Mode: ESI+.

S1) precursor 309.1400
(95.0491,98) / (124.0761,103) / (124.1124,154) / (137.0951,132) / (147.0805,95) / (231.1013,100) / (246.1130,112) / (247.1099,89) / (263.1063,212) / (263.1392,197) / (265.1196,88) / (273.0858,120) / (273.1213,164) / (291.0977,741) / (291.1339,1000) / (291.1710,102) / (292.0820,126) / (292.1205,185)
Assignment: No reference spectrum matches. Formula: undetermined. By mass alone: 124.1124 C8H14N+, 124.0761 C7H10NO+, 95.0491 C6H7O+. Elutes at 112 s.

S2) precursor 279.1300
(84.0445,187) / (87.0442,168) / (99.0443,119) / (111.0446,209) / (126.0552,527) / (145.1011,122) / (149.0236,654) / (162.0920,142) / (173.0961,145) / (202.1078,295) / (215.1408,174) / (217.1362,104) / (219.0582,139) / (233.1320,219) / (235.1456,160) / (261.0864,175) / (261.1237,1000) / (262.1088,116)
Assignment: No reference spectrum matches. Formula: undetermined. By mass alone: 126.0552 C6H8NO2+, 99.0443 C5H7O2+, 87.0442 C4H7O2+, 84.0445 C4H6NO+. Elutes at 114 s.

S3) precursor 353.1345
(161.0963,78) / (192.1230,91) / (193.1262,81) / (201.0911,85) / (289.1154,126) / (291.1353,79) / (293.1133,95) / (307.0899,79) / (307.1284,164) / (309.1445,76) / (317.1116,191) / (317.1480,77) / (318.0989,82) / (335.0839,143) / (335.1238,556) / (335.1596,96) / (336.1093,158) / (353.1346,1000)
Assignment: Ion formula probably C16H21N2O7+. Elutes at 114 s.
Annotated peaks: 353.1346: C16H21N2O7+ precursor; 335.1238: C16H19N2O6+; 309.1445: C15H21N2O5+; 307.1284: C15H19N2O5+; 293.1133: C14H17N2O5+; 289.1154: C12H19NO7+•; 201.0911: C13H13O2+; 161.0963: C11H13O+

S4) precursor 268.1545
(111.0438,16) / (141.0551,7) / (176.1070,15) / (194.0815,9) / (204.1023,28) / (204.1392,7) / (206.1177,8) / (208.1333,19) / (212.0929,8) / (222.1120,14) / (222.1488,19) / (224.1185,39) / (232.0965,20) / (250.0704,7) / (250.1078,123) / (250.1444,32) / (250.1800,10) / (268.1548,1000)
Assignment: Composition C14H22NO4+; not identified further. Elutes at 115 s.

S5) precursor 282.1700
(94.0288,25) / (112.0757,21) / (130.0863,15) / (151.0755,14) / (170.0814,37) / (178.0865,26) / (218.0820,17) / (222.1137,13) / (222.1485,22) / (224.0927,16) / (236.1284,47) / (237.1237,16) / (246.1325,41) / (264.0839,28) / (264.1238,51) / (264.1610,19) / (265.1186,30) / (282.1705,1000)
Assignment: C15H24NO4+; most likely C15H23NO4 as [M+H]+. No structure assigned. Elutes at 115 s.
Annotated peaks: 282.1705: C15H24NO4+ precursor; 236.1284: C13H18NO3+; 224.0927: C11H14NO4+; 222.1485: C13H20NO2+; 178.0865: C10H12NO2+; 170.0814: C8H12NO3+; 151.0755: C9H11O2+; 130.0863: C6H12NO2+; 112.0757: C6H10NO+; 94.0288: C5H4NO+

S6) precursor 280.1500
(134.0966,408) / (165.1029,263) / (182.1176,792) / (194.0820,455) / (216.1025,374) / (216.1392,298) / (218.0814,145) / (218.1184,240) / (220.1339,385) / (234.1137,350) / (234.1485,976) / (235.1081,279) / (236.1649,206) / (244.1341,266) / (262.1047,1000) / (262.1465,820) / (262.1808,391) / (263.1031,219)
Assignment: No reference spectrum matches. Formula: undetermined. By mass alone: 165.1029 C9H13N2O+. Elutes at 116 s.

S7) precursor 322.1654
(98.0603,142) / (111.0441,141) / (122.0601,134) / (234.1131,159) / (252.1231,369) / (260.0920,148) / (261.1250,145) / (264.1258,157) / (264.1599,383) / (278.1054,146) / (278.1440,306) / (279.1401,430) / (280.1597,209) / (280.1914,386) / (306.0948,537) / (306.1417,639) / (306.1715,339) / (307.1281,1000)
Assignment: Likely metal adduct ion. Elutes at 116 s.

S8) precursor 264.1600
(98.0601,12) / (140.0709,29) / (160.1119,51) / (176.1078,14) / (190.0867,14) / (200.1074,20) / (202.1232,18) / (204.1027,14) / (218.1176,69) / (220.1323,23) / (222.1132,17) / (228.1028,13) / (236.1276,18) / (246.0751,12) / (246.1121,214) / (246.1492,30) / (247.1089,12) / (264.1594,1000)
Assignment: Ion formula probably C15H22NO3+. This scan alone may not settle the call. Elutes at 118 s.

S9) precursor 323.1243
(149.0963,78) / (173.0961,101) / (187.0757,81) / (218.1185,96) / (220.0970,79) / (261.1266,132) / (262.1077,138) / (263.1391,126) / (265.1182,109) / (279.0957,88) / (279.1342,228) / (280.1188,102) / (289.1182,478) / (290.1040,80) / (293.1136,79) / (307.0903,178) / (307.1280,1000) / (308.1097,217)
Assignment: Ion formula probably C15H19N2O6+. This scan alone may not settle the call. Elutes at 122 s.

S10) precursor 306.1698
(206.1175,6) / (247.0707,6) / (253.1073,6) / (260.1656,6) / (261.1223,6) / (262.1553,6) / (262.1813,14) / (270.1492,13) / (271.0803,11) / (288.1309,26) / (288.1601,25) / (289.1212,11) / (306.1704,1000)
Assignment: Composition C17H24NO4+; not identified further. This scan alone may not settle the call. Elutes at 124 s.

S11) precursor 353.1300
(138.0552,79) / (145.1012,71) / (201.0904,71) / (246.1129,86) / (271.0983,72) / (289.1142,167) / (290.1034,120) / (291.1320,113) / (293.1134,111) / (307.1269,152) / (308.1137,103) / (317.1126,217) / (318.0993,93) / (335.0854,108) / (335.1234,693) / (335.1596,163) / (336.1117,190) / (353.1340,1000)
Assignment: Likely metal adduct ion. Elutes at 125 s.

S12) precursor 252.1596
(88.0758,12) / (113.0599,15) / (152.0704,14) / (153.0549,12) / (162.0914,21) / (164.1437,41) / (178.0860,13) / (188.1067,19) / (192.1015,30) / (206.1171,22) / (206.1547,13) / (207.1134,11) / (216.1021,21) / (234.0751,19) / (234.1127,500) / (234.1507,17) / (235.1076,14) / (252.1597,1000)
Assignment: Ion formula probably C14H22NO3+. Elutes at 126 s.

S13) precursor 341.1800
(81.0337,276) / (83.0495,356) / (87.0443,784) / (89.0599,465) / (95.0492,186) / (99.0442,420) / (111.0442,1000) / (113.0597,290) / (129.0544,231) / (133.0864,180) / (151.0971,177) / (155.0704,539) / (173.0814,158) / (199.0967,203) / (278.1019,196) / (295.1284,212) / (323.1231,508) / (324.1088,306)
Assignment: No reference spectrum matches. Ranked ion formulas (unconfirmed): C14H29O9+, score 0.18. By mass alone: 155.0704 C8H11O3+, 133.0864 C6H13O3+, 129.0544 C6H9O3+, 113.0597 C6H9O2+, 111.0442 C6H7O2+, 99.0442 C5H7O2+, 95.0492 C6H7O+, 89.0599 C4H9O2+, 87.0443 C4H7O2+, 83.0495 C5H7O+, 81.0337 C5H5O+. Elutes at 132 s.

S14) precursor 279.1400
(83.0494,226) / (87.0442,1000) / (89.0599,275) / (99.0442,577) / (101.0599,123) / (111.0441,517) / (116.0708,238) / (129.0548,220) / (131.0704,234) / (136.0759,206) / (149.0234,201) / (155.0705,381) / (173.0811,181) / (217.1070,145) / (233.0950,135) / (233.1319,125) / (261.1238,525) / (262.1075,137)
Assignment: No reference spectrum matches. Formula: undetermined. By mass alone: 111.0441 C6H7O2+, 101.0599 C5H9O2+, 99.0442 C5H7O2+, 89.0599 C4H9O2+, 87.0442 C4H7O2+, 83.0494 C5H7O+. Elutes at 132 s.

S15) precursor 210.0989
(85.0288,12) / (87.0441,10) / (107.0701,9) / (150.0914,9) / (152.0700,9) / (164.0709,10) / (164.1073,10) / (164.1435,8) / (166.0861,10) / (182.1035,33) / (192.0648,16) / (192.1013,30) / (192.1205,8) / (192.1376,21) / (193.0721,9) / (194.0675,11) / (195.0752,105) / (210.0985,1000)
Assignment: C8H12N5O2+; most likely C8H11N5O2 as [M+H]+. No structure assigned. Elutes at 132 s.
Ranked candidates for C8H11N5O2 [M+H]+: 8-hydroxy-6-imino-1,3,9-trimethylpurin-2-one, Cn1c(=N)c2nc(O)n(C)c2n(C)c1=O (0.10); something else (0.90)
Annotated peaks: 210.0985: C8H12N5O2+ precursor; 195.0752: C7H9N5O2+•; 194.0675: C7H8N5O2+; 193.0721: C8H9N4O2+; 192.0648: C8H8N4O2+•; 182.1035: C7H12N5O+; 87.0441: C4H7O2+; 85.0288: C4H5O2+

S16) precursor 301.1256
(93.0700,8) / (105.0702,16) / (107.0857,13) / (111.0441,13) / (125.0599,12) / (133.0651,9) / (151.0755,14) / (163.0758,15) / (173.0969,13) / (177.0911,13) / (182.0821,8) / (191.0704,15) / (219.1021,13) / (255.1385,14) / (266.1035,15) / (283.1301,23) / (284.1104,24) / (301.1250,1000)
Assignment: Ion formula probably C12H22NaO7+. This ion alone may not settle the call. Elutes at 133 s.
Annotated peaks: 301.1250: C12H22NaO7+ precursor; 191.0704: C11H11O3+; 177.0911: C11H13O2+; 163.0758: C10H11O2+; 151.0755: C9H11O2+; 133.0651: C9H9O+; 125.0599: C7H9O2+; 111.0441: C6H7O2+; 107.0857: C8H11+; 105.0702: C8H9+; 93.0700: C7H9+

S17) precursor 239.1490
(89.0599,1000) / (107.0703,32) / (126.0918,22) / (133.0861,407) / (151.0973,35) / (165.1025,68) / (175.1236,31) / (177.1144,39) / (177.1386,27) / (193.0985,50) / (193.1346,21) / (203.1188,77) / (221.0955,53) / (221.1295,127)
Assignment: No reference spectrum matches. Ranked ion formulas (unconfirmed): C10H23O6+, score 0.41. By mass alone: 165.1025 C9H13N2O+, 133.0861 C6H13O3+, 89.0599 C4H9O2+. Elutes at 134 s.

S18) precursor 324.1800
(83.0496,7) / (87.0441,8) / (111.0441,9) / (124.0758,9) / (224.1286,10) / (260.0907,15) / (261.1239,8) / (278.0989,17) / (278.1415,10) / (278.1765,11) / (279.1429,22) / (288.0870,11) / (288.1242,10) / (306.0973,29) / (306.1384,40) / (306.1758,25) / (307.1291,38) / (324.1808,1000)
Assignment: Ion formula probably C17H26NO5+. This scan alone may not settle the call. Elutes at 135 s.

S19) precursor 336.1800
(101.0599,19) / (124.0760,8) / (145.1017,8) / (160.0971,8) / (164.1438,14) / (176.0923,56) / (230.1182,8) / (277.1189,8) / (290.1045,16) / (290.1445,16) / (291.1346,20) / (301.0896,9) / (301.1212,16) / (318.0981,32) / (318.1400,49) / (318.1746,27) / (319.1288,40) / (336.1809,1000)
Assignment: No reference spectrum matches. Formula: undetermined. By mass alone: 164.1438 C11H18N+, 160.0971 C7H14NO3+, 145.1017 C11H13+, 124.0760 C7H10NO+, 101.0599 C5H9O2+. Elutes at 139 s.

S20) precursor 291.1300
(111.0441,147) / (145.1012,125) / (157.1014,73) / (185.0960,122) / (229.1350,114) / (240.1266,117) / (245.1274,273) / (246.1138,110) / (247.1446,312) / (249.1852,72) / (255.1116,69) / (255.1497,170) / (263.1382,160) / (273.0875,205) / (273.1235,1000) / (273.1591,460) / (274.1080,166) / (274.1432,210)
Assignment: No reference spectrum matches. Formula: undetermined. By mass alone: 111.0441 C6H7O2+. Elutes at 139 s.

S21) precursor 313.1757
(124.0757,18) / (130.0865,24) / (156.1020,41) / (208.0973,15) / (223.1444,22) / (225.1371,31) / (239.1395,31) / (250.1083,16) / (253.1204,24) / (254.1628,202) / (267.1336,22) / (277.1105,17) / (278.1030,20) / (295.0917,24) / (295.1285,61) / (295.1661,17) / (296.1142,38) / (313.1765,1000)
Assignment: Ion formula probably C15H25N2O5+. This scan alone may not settle the call. Elutes at 140 s.
Annotated peaks: 313.1765: C15H25N2O5+ precursor; 295.1661: C15H23N2O4+; 267.1336: C13H19N2O4+; 254.1628: C13H22N2O3+•; 250.1083: C13H16NO4+; 239.1395: C12H19N2O3+; 225.1371: C12H19NO3+•; 223.1444: C12H19N2O2+; 208.0973: C11H14NO3+; 156.1020: C8H14NO2+; 130.0865: C6H12NO2+; 124.0757: C7H10NO+

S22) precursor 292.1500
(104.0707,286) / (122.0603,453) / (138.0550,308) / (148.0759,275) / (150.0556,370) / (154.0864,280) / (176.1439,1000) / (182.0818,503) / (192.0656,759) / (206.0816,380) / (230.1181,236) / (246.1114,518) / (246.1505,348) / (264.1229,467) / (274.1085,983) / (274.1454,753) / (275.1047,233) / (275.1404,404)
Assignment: Probably not a sample metabolite as such: calcium adduct ion, CaC11H28N2O2S+. Elutes at 140 s.

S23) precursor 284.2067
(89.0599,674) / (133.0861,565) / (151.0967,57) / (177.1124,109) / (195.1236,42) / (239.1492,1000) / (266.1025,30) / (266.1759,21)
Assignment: Tentatively 3,6,9,12,15-Pentaoxaheptadecan-1-ol, CCOCCOCCOCCOCCOCCO (C12H26O6, [M+NH4]+). Likely class: Organooxygen compounds. Elutes at 141 s.
Ranked candidates for C12H26O6 [M+NH4]+: 3,6,9,12,15-Pentaoxaheptadecan-1-ol, CCOCCOCCOCCOCCOCCO (0.55); something else (0.45)
Annotated peaks: 239.1492: C10H23O6+; 195.1236: C8H19O5+; 151.0967: C6H15O4+; 133.0861: C6H13O3+; 89.0599: C4H9O2+

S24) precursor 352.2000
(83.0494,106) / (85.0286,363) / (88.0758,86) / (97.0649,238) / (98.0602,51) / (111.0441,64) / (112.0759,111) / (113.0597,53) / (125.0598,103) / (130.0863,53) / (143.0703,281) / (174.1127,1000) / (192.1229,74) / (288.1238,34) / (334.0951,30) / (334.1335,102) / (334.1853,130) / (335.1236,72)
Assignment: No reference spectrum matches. Formula: undetermined. By mass alone: 174.1127 C8H16NO3+, 143.0703 C7H11O3+, 130.0863 C6H12NO2+, 125.0598 C7H9O2+, 113.0597 C6H9O2+, 112.0759 C6H10NO+, 111.0441 C6H7O2+, 98.0602 C5H8NO+, 97.0649 C6H9O+, 88.0758 C4H10NO+, 85.0286 C4H5O2+, 83.0494 C5H7O+. Elutes at 142 s.

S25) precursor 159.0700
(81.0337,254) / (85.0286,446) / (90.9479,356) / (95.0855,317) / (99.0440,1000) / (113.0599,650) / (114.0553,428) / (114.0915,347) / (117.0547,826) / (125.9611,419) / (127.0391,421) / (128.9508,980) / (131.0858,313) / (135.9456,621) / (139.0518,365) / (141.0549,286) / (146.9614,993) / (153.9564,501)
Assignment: Likely inorganic or metal-containing ion. This scan alone may not settle the call. Elutes at 144 s.

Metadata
Source given for the study: environmental samples
Mass spectrometer: Q Exactive
Run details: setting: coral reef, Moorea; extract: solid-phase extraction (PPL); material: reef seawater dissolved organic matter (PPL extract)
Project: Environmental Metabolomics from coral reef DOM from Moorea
